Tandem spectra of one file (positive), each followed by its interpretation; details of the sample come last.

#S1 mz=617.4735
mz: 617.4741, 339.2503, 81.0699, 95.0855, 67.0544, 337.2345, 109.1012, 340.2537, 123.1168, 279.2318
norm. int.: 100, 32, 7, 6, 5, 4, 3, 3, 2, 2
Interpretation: Tentative composition C36H66NaO6+. This scan alone may not settle the call. RT = 550 s.
Annotated peaks: 67.0544 C5H7+; 81.0699 C6H9+; 95.0855 C7H11+; 109.1012 C8H13+; 123.1168 C9H15+; 279.2318 C18H31O2+; 337.2345 C18H34NaO4+; 339.2503 C18H36NaO4+; 617.4741 C36H66NaO6+ precursor

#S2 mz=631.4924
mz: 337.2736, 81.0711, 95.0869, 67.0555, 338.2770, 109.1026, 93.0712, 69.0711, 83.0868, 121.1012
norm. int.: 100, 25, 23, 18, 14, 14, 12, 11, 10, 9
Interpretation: The ion is C39H67O6+. This scan alone may not settle the call. RT = 552 s

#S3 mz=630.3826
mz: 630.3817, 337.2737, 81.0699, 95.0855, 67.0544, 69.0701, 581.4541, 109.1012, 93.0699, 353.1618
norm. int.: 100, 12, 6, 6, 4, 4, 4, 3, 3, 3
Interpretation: Tentative composition C31H53N5NaO7+. RT = 554 s.
Annotated peaks: 67.0544 C5H7+; 69.0701 C5H9+; 81.0699 C6H9+; 93.0699 C7H9+; 95.0855 C7H11+; 109.1012 C8H13+; 337.2737 C21H37O3+; 630.3817 C31H53N5NaO7+ precursor

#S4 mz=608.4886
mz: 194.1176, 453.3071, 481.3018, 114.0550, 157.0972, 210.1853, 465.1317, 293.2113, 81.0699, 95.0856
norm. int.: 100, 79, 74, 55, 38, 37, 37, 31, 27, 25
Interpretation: Small ions: 157.0972 C7H13N2O2+, 114.0550 C5H8NO2+, 95.0856 C7H11+, 81.0699 C6H9+. RT = 549 s

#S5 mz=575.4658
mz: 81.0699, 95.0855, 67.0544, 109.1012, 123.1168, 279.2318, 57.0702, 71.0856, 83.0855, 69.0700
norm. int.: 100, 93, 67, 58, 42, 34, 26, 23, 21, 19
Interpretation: Tentative composition C36H63O5+. RT = 554 s.
Annotated peaks: 57.0702 C4H9+; 67.0544 C5H7+; 69.0700 C5H9+; 71.0856 C5H11+; 81.0699 C6H9+; 83.0855 C6H11+; 95.0855 C7H11+; 109.1012 C8H13+; 123.1168 C9H15+; 279.2318 C18H31O2+

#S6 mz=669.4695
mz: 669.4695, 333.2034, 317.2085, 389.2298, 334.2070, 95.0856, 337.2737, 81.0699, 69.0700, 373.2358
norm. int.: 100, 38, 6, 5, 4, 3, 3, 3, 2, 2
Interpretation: Tentative composition C39H66NaO7+. RT = 542 s.
Annotated peaks: 69.0700 C5H9+; 81.0699 C6H9+; 95.0856 C7H11+; 317.2085 C18H30NaO3+; 333.2034 C18H30NaO4+; 337.2737 C21H37O3+; 373.2358 C21H34NaO4+; 389.2298 C21H34NaO5+; 669.4695 C39H66NaO7+ precursor

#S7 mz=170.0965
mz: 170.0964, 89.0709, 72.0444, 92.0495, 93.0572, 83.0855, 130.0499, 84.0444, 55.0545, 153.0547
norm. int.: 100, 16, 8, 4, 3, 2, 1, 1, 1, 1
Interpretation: The ion is C12H12N+. RT = 550 s

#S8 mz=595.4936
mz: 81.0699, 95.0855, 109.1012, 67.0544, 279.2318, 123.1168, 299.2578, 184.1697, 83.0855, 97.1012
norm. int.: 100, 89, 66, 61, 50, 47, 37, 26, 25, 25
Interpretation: Tentative composition C36H67O6+. RT = 549 s.
Annotated peaks: 67.0544 C5H7+; 81.0699 C6H9+; 83.0855 C6H11+; 95.0855 C7H11+; 97.1012 C7H13+; 109.1012 C8H13+; 123.1168 C9H15+; 279.2318 C18H31O2+; 299.2578 C18H35O3+

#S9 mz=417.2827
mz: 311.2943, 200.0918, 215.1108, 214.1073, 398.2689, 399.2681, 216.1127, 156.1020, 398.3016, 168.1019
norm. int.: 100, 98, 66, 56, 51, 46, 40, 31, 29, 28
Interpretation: C25H38NO4+; most likely C25H37NO4 as [M+H]+. No structure assigned. The selected precursor is its M+1 isotope peak. RT = 544 s

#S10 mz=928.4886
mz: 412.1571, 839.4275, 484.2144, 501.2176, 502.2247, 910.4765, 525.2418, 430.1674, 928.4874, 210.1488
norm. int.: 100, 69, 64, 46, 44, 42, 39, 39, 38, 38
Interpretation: Mass differences fit H2O to 910.4765. RT = 551 s

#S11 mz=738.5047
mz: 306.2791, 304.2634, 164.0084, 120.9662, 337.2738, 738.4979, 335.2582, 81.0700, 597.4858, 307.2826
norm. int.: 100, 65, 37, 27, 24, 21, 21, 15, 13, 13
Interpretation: Tentative composition C39H74NNaO8P+. RT = 547 s.
Annotated peaks: 81.0700 C6H9+; 164.0084 C2H8NNaO4P+; 304.2634 C20H34NO+; 306.2791 C20H36NO+; 335.2582 C21H35O3+; 337.2738 C21H37O3+; 738.4979 C39H74NNaO8P+ precursor

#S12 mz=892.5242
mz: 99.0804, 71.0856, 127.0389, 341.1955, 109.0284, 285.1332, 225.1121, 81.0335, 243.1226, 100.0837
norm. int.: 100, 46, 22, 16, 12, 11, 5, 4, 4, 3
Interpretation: Tentative composition C44H78NO17+. RT = 546 s.
Annotated peaks: 71.0856 C5H11+; 99.0804 C6H11O+; 109.0284 C6H5O2+; 127.0389 C6H7O3+; 225.1121 C12H17O4+; 285.1332 C14H21O6+; 341.1955 C18H29O6+

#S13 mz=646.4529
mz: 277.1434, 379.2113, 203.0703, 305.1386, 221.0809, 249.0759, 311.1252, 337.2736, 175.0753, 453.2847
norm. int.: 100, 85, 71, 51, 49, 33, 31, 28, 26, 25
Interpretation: Tentative composition C34H64NO10+. Another ion of the same compound would help confirm this. RT = 550 s.
Annotated peaks: 175.0753 C11H11O2+; 203.0703 C12H11O3+; 221.0809 C12H13O4+; 249.0759 C13H13O5+; 277.1434 C16H21O4+; 305.1386 C17H21O5+; 337.2736 C21H37O3+

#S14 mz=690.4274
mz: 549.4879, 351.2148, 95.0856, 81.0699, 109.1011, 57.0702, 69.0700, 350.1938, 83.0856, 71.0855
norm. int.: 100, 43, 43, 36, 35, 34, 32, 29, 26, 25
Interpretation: Tentative composition C35H61N3NaO9+. This scan alone may not settle the call. RT = 553 s.
Annotated peaks: 57.0702 C4H9+; 69.0700 C5H9+; 71.0855 C5H11+; 81.0699 C6H9+; 83.0856 C6H11+; 95.0856 C7H11+; 109.1011 C8H13+; 350.1938 C17H29NNaO5+; 351.2148 C18H32NaO5+
Chance of each structure for C35H61N3O9 [M+Na]+: CCC(C)C1C(=O)OC(C(C)C)C(=O)N(C)C(CC(C)C)C(=O)OC(C(C)C)C(=O)N(C)C(C(C)C)C(=O)OC(C(C)C)C(=O)N1C (0.10); Enniatin A1, CCC(C)C1C(=O)OC(C(C)C)C(=O)N(C)C(C(C)CC)C(=O)OC(C(C)C)C(=O)N(C)C(C(C)C)C(=O)OC(C(C)C)C(=O)N1C (0.07); CCC(C)C1OC(=O)C(C(C)C)N(C)C(=O)C(C(C)C)OC(=O)C(CC(C)C)N(C)C(=O)C(C(C)C)OC(=O)C(C(C)C)N(C)C1=O (0.05); Enniatin E, CCC(C)C1C(=O)OC(C(C)C)C(=O)N(C)C(C(C)C)C(=O)OC(C(C)C)C(=O)N(C)C(CC(C)C)C(=O)OC(C(C)C)C(=O)N1C (0.03); none of these (0.75)

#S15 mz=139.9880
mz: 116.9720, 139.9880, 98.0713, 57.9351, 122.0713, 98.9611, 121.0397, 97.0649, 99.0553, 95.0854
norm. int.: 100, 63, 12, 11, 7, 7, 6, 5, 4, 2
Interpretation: Not annotated. RT = 549 s

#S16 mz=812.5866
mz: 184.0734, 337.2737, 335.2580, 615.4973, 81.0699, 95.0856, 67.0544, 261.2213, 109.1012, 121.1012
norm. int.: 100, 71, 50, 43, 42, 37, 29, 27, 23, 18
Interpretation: Small ions: 121.1012 C9H13+, 109.1012 C8H13+, 95.0856 C7H11+, 81.0699 C6H9+, 67.0544 C5H7+. RT = 545 s

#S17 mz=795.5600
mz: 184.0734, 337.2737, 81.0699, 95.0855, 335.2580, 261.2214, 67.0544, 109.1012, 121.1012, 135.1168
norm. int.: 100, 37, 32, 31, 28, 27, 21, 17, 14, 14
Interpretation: Tentative composition C42H81N2NaO8P+. Another ion of the same compound would help confirm this. RT = 543 s.
Annotated peaks: 67.0544 C5H7+; 81.0699 C6H9+; 95.0855 C7H11+; 109.1012 C8H13+; 121.1012 C9H13+; 135.1168 C10H15+; 261.2214 C18H29O+

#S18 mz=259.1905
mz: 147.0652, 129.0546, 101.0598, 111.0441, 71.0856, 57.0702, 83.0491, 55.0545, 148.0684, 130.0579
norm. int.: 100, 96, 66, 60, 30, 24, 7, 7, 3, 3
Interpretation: Likely Mono(2-ethylhexyl) adipate, CCCCC(CC)COC(=O)CCCCC(=O)O or a close isomer (C14H26O4, [M+H]+). Likely class: Fatty Acyls. RT = 555 s.
Annotated peaks: 55.0545 C4H7+; 57.0702 C4H9+; 71.0856 C5H11+; 83.0491 C5H7O+; 101.0598 C5H9O2+; 111.0441 C6H7O2+; 129.0546 C6H9O3+; 147.0652 C6H11O4+
Chance of each structure for C14H26O4 [M+H]+: Mono(2-ethylhexyl) adipate, CCCCC(CC)COC(=O)CCCCC(=O)O (0.40); Diisobutyl adipate, CC(C)COC(=O)CCCCC(=O)OCC(C)C (0.04); none of these (0.56)

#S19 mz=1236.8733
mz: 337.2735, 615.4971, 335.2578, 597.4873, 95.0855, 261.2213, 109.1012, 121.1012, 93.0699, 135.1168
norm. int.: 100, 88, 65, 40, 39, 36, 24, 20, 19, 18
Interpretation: Small ions: 135.1168 C10H15+, 121.1012 C9H13+, 109.1012 C8H13+, 95.0855 C7H11+, 93.0699 C7H9+. RT = 553 s

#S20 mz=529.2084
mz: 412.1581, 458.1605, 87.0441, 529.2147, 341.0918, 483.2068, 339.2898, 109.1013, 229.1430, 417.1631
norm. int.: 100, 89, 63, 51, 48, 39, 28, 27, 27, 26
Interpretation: Small ions: 109.1013 C8H13+, 87.0441 C4H7O2+. RT = 547 s

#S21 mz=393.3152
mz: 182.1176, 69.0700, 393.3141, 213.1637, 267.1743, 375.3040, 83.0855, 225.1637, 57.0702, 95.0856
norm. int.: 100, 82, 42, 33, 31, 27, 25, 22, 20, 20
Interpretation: The ion is C28H41O+. Likely class: Steroids and steroid derivatives. RT = 551 s.
Annotated peaks: 57.0702 C4H9+; 69.0700 C5H9+; 83.0855 C6H11+; 95.0856 C7H11+; 213.1637 C16H21+; 225.1637 C17H21+; 267.1743 C19H23O+; 375.3040 C28H39+ (loss of H2O); 393.3141 C28H41O+ precursor

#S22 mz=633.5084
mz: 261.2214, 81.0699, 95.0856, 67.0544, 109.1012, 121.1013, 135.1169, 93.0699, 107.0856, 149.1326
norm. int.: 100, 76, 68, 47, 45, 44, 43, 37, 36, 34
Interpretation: Tentative composition C39H69O6+. RT = 542 s.
Annotated peaks: 67.0544 C5H7+; 81.0699 C6H9+; 93.0699 C7H9+; 95.0856 C7H11+; 107.0856 C8H11+; 109.1012 C8H13+; 121.1013 C9H13+; 135.1169 C10H15+; 149.1326 C11H17+; 261.2214 C18H29O+

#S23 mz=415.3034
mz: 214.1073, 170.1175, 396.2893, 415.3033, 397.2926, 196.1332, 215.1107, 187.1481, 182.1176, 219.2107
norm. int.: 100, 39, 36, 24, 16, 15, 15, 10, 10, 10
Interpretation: Small ions: 170.1175 C9H16NO2+. RT = 543 s

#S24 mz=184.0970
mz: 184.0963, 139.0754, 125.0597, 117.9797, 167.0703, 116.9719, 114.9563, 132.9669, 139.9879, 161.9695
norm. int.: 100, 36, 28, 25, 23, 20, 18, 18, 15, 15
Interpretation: The ion is C9H14NO3+. RT = 552 s

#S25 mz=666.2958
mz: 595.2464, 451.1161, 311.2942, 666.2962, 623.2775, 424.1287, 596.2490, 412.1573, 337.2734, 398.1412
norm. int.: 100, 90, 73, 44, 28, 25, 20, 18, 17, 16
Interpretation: No confident match or formula. RT = 543 s

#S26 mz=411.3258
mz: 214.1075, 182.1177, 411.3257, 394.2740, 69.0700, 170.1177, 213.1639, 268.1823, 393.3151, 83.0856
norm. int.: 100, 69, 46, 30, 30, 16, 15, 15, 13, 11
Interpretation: The ion is C28H43O2+. This scan alone may not settle the call. Some main peaks are unassigned, so the spectrum may be mixed. RT = 555 s

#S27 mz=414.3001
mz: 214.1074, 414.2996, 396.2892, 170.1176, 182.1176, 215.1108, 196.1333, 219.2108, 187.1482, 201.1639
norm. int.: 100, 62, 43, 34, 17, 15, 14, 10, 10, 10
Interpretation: C26H40NO3+; most likely C26H39NO3 as [M+H]+. No structure assigned. RT = 553 s.
Annotated peaks: 170.1176 C9H16NO2+; 182.1176 C10H16NO2+; 187.1482 C14H19+; 196.1333 C11H18NO2+; 201.1639 C15H21+; 219.2108 C16H27+; 396.2892 C26H38NO2+ (loss of H2O); 414.2996 C26H40NO3+ precursor
Chance of each structure for C26H39NO3 [M+H]+: CC=C(C)C1C=CC2CC(C)CC(C)C2C1C(O)=C1C(=O)C(C(C)CC)N(C)C1=O (0.28); Trichobotrysin E, CC=C(C)C1C(C)=CC2CCCC(C)C2C1C(O)=C1C(=O)C(C(C)CC)N(C)C1=O (0.17); none of these (0.55)

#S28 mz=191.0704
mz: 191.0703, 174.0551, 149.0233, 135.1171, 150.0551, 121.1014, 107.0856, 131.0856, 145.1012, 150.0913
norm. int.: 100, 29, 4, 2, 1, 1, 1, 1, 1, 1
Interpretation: Reads as calcium adduct ion (CaC5H15N2O3+). RT = 548 s

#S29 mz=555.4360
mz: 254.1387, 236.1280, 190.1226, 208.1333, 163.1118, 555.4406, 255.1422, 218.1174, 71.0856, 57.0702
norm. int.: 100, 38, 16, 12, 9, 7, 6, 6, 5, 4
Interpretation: Tentative composition C31H59N2O6+. RT = 552 s.
Annotated peaks: 57.0702 C4H9+; 71.0856 C5H11+; 163.1118 C11H15O+; 190.1226 C12H16NO+; 208.1333 C12H18NO2+; 218.1174 C13H16NO2+; 236.1280 C13H18NO3+; 254.1387 C13H20NO4+; 555.4406 C31H59N2O6+ precursor

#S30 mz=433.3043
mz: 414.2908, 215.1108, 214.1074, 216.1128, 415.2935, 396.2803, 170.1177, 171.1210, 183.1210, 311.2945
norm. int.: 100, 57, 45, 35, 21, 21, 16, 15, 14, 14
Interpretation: Small ions: 170.1177 C9H16NO2+. RT = 548 s

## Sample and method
Mass spectrometer: Q Exactive
Run details: method: C18 reverse phase, positive ESI, Q Exactive; run type: pooled QC
Study: Chemical and Genetic Fungal Diversity
